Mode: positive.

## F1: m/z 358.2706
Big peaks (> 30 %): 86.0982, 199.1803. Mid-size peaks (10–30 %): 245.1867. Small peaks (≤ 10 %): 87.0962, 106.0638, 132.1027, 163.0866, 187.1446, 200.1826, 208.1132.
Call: Composition C18H36N3O4+; not identified further. Much of the strong signal is not assigned to this ion. RT = 3.5 min

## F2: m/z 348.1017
Big peaks (> 30 %): 140.0164 [C6H6NOS+], 158.0273 [C6H8NO2S+ loss of C10H10N2O2]. Mid-size peaks (10–30 %): 141.0233, 160.0429 [C6H10NO2S+ loss of C10H8N2O2]. Small peaks (≤ 10 %): 106.0648 [C7H8N+], 112.0226 [C5H6NS+], 146.0269 [C5H8NO2S+], 151.1104, 159.0338, 191.0816 [C10H11N2O2+ loss of C6H7NO2S].
Call: C16H18N3O4S+; most likely C16H17N3O4S as [M+H]+. No structure assigned. This scan alone may not settle the call. RT = 3.4 min

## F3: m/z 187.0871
Big peaks (> 30 %): 104.0503 [C7H6N+ loss of C4H5NO], 142.0660 [C10H8N+ loss of CH3NO], 169.0767 [C11H9N2+ loss of H2O], 187.0865 [C11H11N2O+ (precursor)]. Mid-size peaks (10–30 %): 115.0554 [C9H7+ loss of C2H4N2O], 117.0572 [C8H7N+•], 170.0790. Small peaks (≤ 10 %): 91.0554, 140.0523, 159.0890.
Call: C11H11N2O+; most likely C11H10N2O as [M+H]+. No structure assigned. RT = 3.4 min

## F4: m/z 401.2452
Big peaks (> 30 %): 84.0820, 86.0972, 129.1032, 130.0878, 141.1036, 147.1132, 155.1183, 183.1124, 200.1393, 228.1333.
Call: Small ions: 155.1183 C8H15N2O+, 147.1132 C6H15N2O2+, 129.1032 C6H13N2O+, 86.0972 C5H12N+. No formula scored well. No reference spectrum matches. RT = 3.2 min

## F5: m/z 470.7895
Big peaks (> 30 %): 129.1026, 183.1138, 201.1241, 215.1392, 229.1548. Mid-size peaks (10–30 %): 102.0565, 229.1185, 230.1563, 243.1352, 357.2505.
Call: Small ions: 129.1026 C6H13N2O+. No formula scored well. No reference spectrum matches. RT = 3.5 min

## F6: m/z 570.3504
Big peaks (> 30 %): 173.1283 [C8H17N2O2+], 215.1396 [C10H19N2O3+], 229.1556 [C11H21N2O3+], 243.1334 [C9H17N5O3+•]. Mid-size peaks (10–30 %): 86.0974 [C5H12N+], 201.1231, 230.1570, 330.1657. Small peaks (≤ 10 %): 70.0669, 505.1786.
Call: C27H48N5O8+; most likely C27H47N5O8 as [M+H]+. No structure assigned. RT = 3.6 min

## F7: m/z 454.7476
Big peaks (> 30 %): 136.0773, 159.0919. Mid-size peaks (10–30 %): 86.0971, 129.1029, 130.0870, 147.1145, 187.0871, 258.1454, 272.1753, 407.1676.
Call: Small ions: 159.0919 C10H11N2+, 130.0870 C6H12NO2+, 129.1029 C6H13N2O+, 86.0971 C5H12N+. No formula scored well. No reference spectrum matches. RT = 3.4 min

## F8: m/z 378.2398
Big peaks (> 30 %): 120.0821 [C8H10N+]. Mid-size peaks (10–30 %): 86.0980, 233.1652 [C14H21N2O+ loss of C6H11NO3], 265.1525. Small peaks (≤ 10 %): 103.0566, 121.0824, 169.1353, 219.1497 [C13H19N2O+ loss of C7H13NO3], 261.1582, 336.1391.
Call: [M+H]+ of C20H31N3O4; a weak lead is Val-Ile-Phe, CCC(C)C(NC(=O)C(N)C(C)C)C(=O)NC(Cc1ccccc1)C(=O)O or something close to it. Likely class: Polypeptides. This scan alone may not settle the call. RT = 3.4 min.
Structure candidates for C20H31N3O4 [M+H]+, most likely first: 0.15 Val-Leu-Phe, CC(C)CC(NC(=O)C(N)C(C)C)C(=O)NC(Cc1ccccc1)C(=O)O | 0.06 Val-Ile-Phe, CCC(C)C(NC(=O)C(N)C(C)C)C(=O)NC(Cc1ccccc1)C(=O)O | 0.79 not listed

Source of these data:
Organism: Acinonyx jubatus
MS platform: maXis
Extract: 50% methanol
Material: feces
Treatment: diet transition phase 3
Method: C18 UHPLC, maXis Q-TOF, positive mode
Data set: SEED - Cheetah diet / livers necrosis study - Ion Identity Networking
